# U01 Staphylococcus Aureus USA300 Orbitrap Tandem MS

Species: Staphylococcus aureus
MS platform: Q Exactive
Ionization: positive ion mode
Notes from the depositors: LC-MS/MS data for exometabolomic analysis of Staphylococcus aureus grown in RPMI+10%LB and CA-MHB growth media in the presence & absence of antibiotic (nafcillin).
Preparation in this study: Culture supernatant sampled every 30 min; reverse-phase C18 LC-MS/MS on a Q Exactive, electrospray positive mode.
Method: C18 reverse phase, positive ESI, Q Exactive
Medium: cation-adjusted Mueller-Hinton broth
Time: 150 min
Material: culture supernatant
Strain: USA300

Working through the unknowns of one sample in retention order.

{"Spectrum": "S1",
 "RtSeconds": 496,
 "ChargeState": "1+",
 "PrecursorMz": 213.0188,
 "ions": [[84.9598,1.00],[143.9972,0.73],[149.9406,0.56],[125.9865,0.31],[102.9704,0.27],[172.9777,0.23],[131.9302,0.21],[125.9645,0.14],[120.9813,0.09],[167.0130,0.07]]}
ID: Reads as inorganic or metal-containing ion. Estimated probability 0.80.

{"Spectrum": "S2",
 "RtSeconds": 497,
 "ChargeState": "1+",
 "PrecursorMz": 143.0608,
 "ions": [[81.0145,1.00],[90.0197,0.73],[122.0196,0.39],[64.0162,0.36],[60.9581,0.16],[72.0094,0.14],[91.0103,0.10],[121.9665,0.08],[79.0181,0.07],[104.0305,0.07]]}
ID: No confident formula. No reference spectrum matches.

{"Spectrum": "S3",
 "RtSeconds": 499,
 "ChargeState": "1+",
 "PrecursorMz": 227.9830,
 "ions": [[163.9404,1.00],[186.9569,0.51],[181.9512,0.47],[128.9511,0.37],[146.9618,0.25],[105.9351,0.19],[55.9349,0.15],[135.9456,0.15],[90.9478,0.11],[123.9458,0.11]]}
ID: Reads as inorganic or metal-containing ion. Estimated probability 0.80.
